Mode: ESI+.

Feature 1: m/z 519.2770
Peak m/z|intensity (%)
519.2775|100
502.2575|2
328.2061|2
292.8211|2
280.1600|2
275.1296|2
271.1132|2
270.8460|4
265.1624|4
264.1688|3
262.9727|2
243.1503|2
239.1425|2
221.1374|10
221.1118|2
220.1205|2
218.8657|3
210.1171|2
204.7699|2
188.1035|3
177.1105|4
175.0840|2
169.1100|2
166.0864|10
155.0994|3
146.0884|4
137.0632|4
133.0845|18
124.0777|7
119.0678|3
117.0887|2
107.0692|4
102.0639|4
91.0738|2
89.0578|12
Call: Best ion formula, uncertain: C25H43O11+. A better scan would help confirm this. RT = 3.8 min

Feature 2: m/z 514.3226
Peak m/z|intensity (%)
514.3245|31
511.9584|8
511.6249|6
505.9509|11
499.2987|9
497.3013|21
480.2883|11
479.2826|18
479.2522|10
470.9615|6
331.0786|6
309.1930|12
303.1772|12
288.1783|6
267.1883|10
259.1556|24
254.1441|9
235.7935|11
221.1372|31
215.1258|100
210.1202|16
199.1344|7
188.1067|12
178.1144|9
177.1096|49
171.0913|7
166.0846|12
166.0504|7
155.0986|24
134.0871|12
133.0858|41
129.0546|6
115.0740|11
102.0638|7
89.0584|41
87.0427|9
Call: Best ion formula, uncertain: C23H48NO11+. A better scan would help confirm this. RT = 3.8 min

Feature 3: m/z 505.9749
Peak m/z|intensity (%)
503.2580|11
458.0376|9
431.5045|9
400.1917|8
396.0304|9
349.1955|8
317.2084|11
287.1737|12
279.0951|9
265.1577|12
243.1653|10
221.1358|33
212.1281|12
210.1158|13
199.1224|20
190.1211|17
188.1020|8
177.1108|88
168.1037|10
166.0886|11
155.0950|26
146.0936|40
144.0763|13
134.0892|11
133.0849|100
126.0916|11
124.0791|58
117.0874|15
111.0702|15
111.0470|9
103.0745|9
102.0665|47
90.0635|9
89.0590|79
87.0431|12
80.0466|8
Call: By mass alone: 126.0916 C7H12NO+, 89.0590 C4H9O2+, 87.0431 C4H7O2+. Possible markers: 89.0590 (polyethylene glycol unit). No confident formula. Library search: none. RT = 3.8 min

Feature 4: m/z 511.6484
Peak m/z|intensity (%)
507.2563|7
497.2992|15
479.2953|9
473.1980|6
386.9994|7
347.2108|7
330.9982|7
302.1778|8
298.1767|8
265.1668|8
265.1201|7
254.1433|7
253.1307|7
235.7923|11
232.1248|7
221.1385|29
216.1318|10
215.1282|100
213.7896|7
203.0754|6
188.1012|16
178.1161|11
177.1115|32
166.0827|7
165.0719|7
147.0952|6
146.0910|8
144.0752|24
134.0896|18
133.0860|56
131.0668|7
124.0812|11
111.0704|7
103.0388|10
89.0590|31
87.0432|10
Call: By mass alone: 146.0910 C5H12N3O2+, 133.0860 C6H13O3+, 103.0388 C4H7O3+, 89.0590 C4H9O2+, 87.0432 C4H7O2+. Possible markers: 133.0860 (polyethylene glycol unit), 89.0590 (polyethylene glycol unit). No confident formula. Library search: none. RT = 3.8 min

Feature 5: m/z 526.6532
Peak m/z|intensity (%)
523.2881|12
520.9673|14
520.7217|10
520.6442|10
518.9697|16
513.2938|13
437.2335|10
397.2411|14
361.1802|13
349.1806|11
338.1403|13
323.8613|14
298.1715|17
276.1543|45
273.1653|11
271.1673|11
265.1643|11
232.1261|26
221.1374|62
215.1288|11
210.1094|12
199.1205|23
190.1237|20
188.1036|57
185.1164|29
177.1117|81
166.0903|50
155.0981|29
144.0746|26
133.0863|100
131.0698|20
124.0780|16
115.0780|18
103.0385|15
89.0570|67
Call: By mass alone: 133.0863 C6H13O3+, 103.0385 C4H7O3+. Possible markers: 133.0863 (polyethylene glycol unit). No confident formula. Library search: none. RT = 3.8 min

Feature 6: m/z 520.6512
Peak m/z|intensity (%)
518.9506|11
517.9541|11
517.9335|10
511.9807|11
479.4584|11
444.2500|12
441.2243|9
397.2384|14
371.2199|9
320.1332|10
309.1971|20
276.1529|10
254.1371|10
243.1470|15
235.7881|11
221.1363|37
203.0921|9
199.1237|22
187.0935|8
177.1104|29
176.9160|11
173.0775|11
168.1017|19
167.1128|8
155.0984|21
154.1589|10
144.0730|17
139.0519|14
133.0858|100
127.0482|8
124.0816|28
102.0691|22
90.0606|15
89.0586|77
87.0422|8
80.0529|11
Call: By mass alone: 154.1589 C10H20N+, 89.0586 C4H9O2+. Possible markers: 89.0586 (polyethylene glycol unit). No confident formula. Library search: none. RT = 3.8 min

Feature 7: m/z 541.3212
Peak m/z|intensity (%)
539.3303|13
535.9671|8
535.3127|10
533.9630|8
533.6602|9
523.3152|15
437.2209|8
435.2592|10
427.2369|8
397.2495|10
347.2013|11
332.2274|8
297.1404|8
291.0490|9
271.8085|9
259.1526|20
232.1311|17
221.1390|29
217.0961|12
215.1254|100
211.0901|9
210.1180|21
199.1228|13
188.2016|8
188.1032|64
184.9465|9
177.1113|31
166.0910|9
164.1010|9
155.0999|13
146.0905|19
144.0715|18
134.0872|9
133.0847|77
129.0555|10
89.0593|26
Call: C25H49O12+; most likely C25H48O12 as [M+H]+. No structure assigned. A better scan would help confirm this. (p = 0.90). RT = 3.8 min.
Possible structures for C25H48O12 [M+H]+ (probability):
O=C(O)CCCCCCCC(=O)OCCOCCOCCOCCOCCOCCOCCOCCO (in silico) 0.15
none of these 0.85
Fragment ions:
m/z 89.0593 C4H9O2+
m/z 133.0847 C6H13O3+
m/z 177.1113 C8H17O4+
m/z 221.1390 C10H21O5+
m/z 259.1526 C13H23O5+
m/z 435.2592 C21H39O9+

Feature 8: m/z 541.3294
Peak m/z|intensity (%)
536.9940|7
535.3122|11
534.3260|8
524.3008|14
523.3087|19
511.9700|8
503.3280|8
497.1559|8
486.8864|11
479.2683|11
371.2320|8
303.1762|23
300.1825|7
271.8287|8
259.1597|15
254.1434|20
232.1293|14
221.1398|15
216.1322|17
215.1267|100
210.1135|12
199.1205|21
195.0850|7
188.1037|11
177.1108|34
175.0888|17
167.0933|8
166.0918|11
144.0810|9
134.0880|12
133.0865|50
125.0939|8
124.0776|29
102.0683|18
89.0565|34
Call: Losses from the precursor: NH3 to 524.3008. By mass alone: 144.0810 C10H10N+, 133.0865 C6H13O3+. Possible markers: 133.0865 (polyethylene glycol unit). No confident formula. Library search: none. RT = 3.8 min

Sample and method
Organism: Homo sapiens
Instrument: maXis
Preparation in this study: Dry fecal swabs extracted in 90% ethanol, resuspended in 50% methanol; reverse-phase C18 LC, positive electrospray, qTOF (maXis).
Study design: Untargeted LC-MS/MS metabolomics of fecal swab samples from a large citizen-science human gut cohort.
Run details: material: feces; clinical group: healthy; extract: 90% ethanol, resuspended in 50% methanol
Dataset: AmericanGut3K dataset
